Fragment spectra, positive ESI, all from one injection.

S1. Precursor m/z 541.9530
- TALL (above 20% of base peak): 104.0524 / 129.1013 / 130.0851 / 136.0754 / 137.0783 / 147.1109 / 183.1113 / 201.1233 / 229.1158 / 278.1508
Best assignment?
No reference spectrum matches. No formula scored well. Low-mass fragments fit 147.1109 C6H15N2O2+, 136.0754 C8H10NO+. Often a marker: 136.0754 (tyrosine immonium); isomers are possible. Observed at 4.9 min.

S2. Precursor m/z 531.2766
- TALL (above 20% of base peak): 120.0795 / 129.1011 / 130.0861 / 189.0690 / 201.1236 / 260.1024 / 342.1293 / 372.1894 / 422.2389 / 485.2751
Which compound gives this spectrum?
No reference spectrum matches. No formula scored well. Low-mass fragments fit 130.0861 C6H12NO2+, 120.0795 C8H10N+. Often a marker: 120.0795 (phenylalanine immonium); isomers are possible. Observed at 4.9 min.

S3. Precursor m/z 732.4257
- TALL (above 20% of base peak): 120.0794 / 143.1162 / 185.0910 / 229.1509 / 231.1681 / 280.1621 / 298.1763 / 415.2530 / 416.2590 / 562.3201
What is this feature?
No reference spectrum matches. No formula scored well. Low-mass fragments fit 120.0794 C8H10N+. Often a marker: 120.0794 (phenylalanine immonium); isomers are possible. Observed at 5.0 min.

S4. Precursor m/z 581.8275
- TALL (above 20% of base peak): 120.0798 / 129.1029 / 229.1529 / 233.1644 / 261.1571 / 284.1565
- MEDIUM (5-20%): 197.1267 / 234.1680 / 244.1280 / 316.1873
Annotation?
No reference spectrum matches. No formula scored well. Low-mass fragments fit 120.0798 C8H10N+. Often a marker: 120.0798 (phenylalanine immonium); isomers are possible. Observed at 5.0 min.

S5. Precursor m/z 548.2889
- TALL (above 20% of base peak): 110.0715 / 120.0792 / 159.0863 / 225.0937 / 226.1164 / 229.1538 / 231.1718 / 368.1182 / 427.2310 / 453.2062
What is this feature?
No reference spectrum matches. No formula scored well. Observed at 5.0 min.

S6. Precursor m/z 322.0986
- TALL (above 20% of base peak): 307.0736 [C14H11F2N3O3+•] / 322.0986 [C15H14F2N3O3+ precursor]
- MEDIUM (5-20%): 167.0836 [C13H11+] / 222.0747 / 250.0770 / 256.0667 [C14H8F2N3+ loss of CH6O3] / 278.0746 / 279.0801 / 290.0743 / 308.0738
Annotation?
C15H14F2N3O3+; most likely C15H13F2N3O3 as [M+H]+. No structure assigned. A better scan would help confirm this. Estimated probability 0.82. Observed at 5.0 min.

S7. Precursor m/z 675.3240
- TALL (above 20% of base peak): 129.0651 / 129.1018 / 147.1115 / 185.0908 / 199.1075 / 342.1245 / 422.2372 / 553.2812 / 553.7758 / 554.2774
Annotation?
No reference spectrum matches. No formula scored well. Low-mass fragments fit 147.1115 C6H15N2O2+, 129.0651 C5H9N2O2+. Observed at 5.1 min.

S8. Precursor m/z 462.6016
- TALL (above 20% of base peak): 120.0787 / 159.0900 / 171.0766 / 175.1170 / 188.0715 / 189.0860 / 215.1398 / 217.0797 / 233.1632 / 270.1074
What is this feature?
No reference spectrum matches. No formula scored well. Low-mass fragments fit 159.0900 C10H11N2+. Often a marker: 159.0900 (tryptophan immonium); isomers are possible. Observed at 5.1 min.

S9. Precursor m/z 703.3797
- TALL (above 20% of base peak): 126.0543 [C6H8NO2+] / 138.0531 [C7H8NO2+] / 144.0636 [C6H10NO3+] / 168.0642 [C8H10NO3+] / 186.0753 [C8H12NO4+] / 204.0847 [C8H14NO5+]
- MEDIUM (5-20%): 139.0586 / 169.0654 / 205.0849 [C12H13O3+] / 222.0931 [C12H16NOS+]
Identity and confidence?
Tentatively CC(=O)NC1C(OC2CCC3(C)C(C2)CC(O)C2C3CCC3(C)C(C(C)CCC(=O)NCCS(=O)(=O)O)CCC23)OC(CO)C(O)C1O or a related isomer (C34H58N2O11S, [M+H]+). Estimated probability 0.51. Observed at 5.1 min.
Structure candidates for C34H58N2O11S [M+H]+, most likely first: CC(=O)NC1C(OC2CCC3(C)C(C2)CC(O)C2C3CCC3(C)C(C(C)CCC(=O)NCCS(=O)(=O)O)CCC23)OC(CO)C(O)C1O, p=0.36 | CC(=O)NC1C(OC2CCC3(C)C(CCC4C3CC(O)C3(C)C(C(C)CCC(=O)NCCS(=O)(=O)O)CCC43)C2)OC(CO)C(O)C1O, p=0.10 | CC(=O)NC1C(OC2CC3CC(O)CCC3(C)C3CCC4(C)C(C(C)CCC(=O)NCCS(=O)(=O)O)CCC4C23)OC(CO)C(O)C1O (in silico), p=0.05 | other, p=0.49

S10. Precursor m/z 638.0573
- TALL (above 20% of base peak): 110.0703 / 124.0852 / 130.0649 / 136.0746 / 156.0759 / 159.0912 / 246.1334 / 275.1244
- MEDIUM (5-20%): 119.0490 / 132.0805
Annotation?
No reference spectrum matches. No formula scored well. Low-mass fragments fit 132.0805 C9H10N+, 130.0649 C9H8N+, 110.0703 C5H8N3+. Often a marker: 130.0649 (indole methylene), 110.0703 (histidine immonium); isomers are possible. Observed at 5.2 min.

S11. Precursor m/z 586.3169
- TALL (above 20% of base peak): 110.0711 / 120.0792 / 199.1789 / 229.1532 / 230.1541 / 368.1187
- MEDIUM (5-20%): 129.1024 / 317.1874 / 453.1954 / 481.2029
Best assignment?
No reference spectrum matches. No formula scored well. Low-mass fragments fit 129.1024 C6H13N2O+. Observed at 5.2 min.

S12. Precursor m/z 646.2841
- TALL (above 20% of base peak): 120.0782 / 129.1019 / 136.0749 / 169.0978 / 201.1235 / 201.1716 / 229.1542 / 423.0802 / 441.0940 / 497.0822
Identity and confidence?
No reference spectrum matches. No formula scored well. Low-mass fragments fit 129.1019 C6H13N2O+. Observed at 5.3 min.

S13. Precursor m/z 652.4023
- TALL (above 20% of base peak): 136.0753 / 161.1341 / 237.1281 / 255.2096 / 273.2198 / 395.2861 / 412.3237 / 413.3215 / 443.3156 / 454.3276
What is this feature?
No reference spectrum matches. No formula scored well. Low-mass fragments fit 136.0753 C8H10NO+. Often a marker: 136.0753 (tyrosine immonium); isomers are possible. Observed at 5.4 min.

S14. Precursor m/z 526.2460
- TALL (above 20% of base peak): 157.1008 [C12H13+] / 158.0800 [C7H12NO3+] / 183.1208 / 209.1297 / 211.1436 / 225.1635 [C17H21+] / 275.1668 [C14H27O3S+] / 317.2273 [C21H33S+] / 335.2362 / 410.2646 [C23H38O6+•]
Which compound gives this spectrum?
Ion formula probably C26H40NO8S+. Estimated probability 0.78. Observed at 5.4 min.
Structure candidates for C26H41NO9S [M+H-H2O]+, most likely first: Glycocholenate sulfate, CC(C=CC(=O)NCC(=O)O)C1CCC2C3C(O)CC4CC(OS(=O)(=O)O)CCC4(C)C3CC(O)C12C, p=0.13 | other, p=0.87

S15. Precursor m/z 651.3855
- TALL (above 20% of base peak): 126.0537 [C6H8NO2+] / 138.0538 [C7H8NO2+] / 144.0645 [C6H10NO3+] / 168.0661 [C11H8N2+•] / 186.0757 [C8H12NO4+] / 204.0858 [C8H14NO5+] / 205.0882 / 412.2815 [C26H38NO3+]
- MEDIUM (5-20%): 158.0790 / 337.2503 [C24H33O+]
What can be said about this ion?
Ion formula probably C34H55N2O10+. Estimated probability 0.56. Observed at 5.5 min.

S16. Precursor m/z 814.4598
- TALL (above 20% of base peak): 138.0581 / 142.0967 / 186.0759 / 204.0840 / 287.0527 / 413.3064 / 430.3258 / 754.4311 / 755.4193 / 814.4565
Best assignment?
Ion formula probably C41H68NO15+. Observed at 5.6 min.

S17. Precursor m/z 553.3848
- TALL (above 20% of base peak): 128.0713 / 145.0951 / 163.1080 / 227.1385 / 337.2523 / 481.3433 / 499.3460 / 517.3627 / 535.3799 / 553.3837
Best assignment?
Ion formula probably C30H53N2O7+. A better scan would help confirm this. Observed at 5.6 min.

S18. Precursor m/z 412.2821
- TALL (above 20% of base peak): 105.0707 / 145.0997 [C11H13+] / 147.1153 [C11H15+] / 157.0985 / 159.1159 [C12H15+] / 161.1303 / 199.1465 [C15H19+] / 200.1483 / 213.1634 [C16H21+] / 319.2402 [C24H31+ loss of C2H7NO3]
Identity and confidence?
C26H38NO3+; most likely C26H41NO5 as [M+H-2H2O]+. No structure assigned. Estimated probability 0.86. Observed at 5.6 min.

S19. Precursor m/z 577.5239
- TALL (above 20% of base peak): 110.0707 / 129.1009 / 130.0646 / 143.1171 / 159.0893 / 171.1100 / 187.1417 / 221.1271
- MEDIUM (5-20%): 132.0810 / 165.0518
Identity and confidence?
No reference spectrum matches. No formula scored well. Low-mass fragments fit 132.0810 C9H10N+, 130.0646 C9H8N+. Often a marker: 130.0646 (indole methylene); isomers are possible. Observed at 5.7 min.

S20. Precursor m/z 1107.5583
- TALL (above 20% of base peak): 141.0185 [C6H5O4+] / 163.0602 [C6H11O5+] / 381.3136 [C27H41O+] / 421.3450 [C30H45O+] / 422.3451 / 439.3564 [C30H47O2+] / 440.3619 / 457.3637 [C30H49O3+]
- MEDIUM (5-20%): 207.1744 [C14H23O+] / 423.3580 [C30H47O+]
Best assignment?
Tentatively CC1(C)CC2C3=CCC4C5(C)CCC(OC6OC(C(=O)O)C(O)C(O)C6OC6OC(CO)C(O)C(O)C6O)C(C)(CO)C5CCC4(C)C3(C)CCC2(C)C(OC2OCC(O)C(O)C2OC2OC(CO)C(O)C(O)C2O)C1O or a related isomer (C53H86O24, [M+H]+). Estimated probability 0.52. Observed at 5.7 min.
Structure candidates for C53H86O24 [M+H]+, most likely first: Soyasaponin A2, CC1(C)CC2C3=CCC4C5(C)CCC(OC6OC(C(=O)O)C(O)C(O)C6OC6OC(CO)C(O)C(O)C6O)C(C)(CO)C5CCC4(C)C3(C)CCC2(C)C(OC2OCC(O)C(OC3OC(CO)C(O)C(O)C3O)C2O)C1O, p=0.30 | CC1(C)CC2C3=CCC4C5(C)CCC(OC6OC(C(=O)O)C(O)C(O)C6OC6OC(CO)C(O)C(O)C6O)C(C)(CO)C5CCC4(C)C3(C)CCC2(C)C(OC2OCC(O)C(O)C2OC2OC(CO)C(O)C(O)C2O)C1O, p=0.15 | CC1(C)CC2C3=CCC4C5(C)CCC(OC6OC(C(=O)O)C(O)C(O)C6OC6OC(CO)C(O)C(O)C6OC6OC(CO)C(O)C(O)C6O)C(C)(CO)C5CCC4(C)C3(C)CCC2(C)C(OC2OCC(O)C(O)C2O)C1O, p=0.10 | other, p=0.45

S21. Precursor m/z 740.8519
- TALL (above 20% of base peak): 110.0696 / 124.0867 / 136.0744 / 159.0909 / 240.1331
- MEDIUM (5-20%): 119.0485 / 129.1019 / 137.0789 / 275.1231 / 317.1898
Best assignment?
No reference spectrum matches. No formula scored well. Low-mass fragments fit 159.0909 C10H11N2+, 129.1019 C6H13N2O+. Often a marker: 159.0909 (tryptophan immonium); isomers are possible. Observed at 5.7 min.

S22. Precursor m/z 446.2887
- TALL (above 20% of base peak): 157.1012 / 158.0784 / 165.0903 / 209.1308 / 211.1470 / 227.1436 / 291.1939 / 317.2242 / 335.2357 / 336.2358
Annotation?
Ion formula C26H40NO5+; adduct and structure open. Observed at 5.8 min.

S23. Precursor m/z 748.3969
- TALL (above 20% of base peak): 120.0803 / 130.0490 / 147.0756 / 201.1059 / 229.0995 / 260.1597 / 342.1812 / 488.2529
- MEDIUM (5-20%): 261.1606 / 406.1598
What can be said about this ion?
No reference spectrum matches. No formula scored well. Low-mass fragments fit 130.0490 C5H8NO3+, 120.0803 C8H10N+. Often a marker: 120.0803 (phenylalanine immonium); isomers are possible. Observed at 5.8 min.

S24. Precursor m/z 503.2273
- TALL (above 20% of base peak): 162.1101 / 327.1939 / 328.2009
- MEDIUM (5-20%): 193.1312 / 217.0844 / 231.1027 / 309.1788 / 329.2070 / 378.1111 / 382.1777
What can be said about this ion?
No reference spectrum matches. No formula scored well. Precursor loses C6H8O6 to 327.1939. Observed at 5.9 min.

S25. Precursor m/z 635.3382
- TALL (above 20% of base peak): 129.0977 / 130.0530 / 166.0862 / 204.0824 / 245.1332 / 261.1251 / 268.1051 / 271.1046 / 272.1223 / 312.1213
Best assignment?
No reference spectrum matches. No formula scored well. Observed at 5.9 min.

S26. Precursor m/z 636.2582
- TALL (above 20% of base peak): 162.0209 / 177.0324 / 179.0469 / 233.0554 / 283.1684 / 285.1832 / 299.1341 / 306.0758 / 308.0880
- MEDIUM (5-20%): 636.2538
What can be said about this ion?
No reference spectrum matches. No formula scored well. Observed at 5.9 min.

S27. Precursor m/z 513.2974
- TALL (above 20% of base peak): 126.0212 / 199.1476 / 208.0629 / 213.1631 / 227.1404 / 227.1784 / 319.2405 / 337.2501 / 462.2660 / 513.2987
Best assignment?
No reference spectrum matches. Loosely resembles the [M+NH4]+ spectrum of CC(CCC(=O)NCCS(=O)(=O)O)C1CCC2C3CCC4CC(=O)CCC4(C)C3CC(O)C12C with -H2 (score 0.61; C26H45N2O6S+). No formula scored well. Observed at 6.0 min.

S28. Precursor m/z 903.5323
- TALL (above 20% of base peak): 227.1737 [C12H23N2O2+] / 302.1483 [C16H20N3O3+] / 340.2575 [C18H34N3O3+] / 439.3210 / 465.2121 / 489.3106 / 602.3893
- MEDIUM (5-20%): 303.1516 / 341.2606 / 376.2207
Best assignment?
Ion formula probably C48H71N8O9+. Estimated probability 0.69. Observed at 6.0 min.

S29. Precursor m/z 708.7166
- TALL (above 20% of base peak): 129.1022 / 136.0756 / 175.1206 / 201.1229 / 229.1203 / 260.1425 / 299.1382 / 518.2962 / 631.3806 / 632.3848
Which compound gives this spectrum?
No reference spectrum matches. No formula scored well. Low-mass fragments fit 136.0756 C8H10NO+, 129.1022 C6H13N2O+. Often a marker: 136.0756 (tyrosine immonium); isomers are possible. Observed at 6.1 min.

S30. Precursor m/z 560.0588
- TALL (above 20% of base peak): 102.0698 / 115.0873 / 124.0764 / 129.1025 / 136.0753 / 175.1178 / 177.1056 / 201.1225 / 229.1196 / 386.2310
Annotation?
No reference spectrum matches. No formula scored well. Low-mass fragments fit 136.0753 C8H10NO+, 129.1025 C6H13N2O+. Often a marker: 136.0753 (tyrosine immonium); isomers are possible. Observed at 6.2 min.

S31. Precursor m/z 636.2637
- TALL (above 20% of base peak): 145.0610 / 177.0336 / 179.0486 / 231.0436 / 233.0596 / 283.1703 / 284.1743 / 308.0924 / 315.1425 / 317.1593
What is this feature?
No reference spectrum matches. No formula scored well. Observed at 6.5 min.

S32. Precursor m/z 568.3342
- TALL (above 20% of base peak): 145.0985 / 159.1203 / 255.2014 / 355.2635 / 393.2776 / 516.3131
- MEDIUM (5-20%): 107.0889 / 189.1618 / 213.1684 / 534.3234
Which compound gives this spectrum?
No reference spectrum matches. No formula scored well. Observed at 6.5 min.

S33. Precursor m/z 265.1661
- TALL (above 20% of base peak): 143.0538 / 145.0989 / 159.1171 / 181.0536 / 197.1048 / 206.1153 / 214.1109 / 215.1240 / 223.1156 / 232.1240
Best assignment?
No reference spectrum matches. No formula scored well. Observed at 6.5 min.

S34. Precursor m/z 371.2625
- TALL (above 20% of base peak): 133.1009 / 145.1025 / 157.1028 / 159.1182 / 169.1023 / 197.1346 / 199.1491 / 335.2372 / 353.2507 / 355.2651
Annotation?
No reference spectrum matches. No formula scored well. Precursor loses H2O to 353.2507. Low-mass fragments fit 133.1009 C10H13+. Observed at 6.6 min.

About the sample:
Organisms in the study include: Homo sapiens, Rattus norvegicus
Mass spectrometer: maXis
Preparation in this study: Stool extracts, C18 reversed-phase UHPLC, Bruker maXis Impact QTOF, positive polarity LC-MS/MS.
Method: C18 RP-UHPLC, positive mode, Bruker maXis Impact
Material: stool
Dataset: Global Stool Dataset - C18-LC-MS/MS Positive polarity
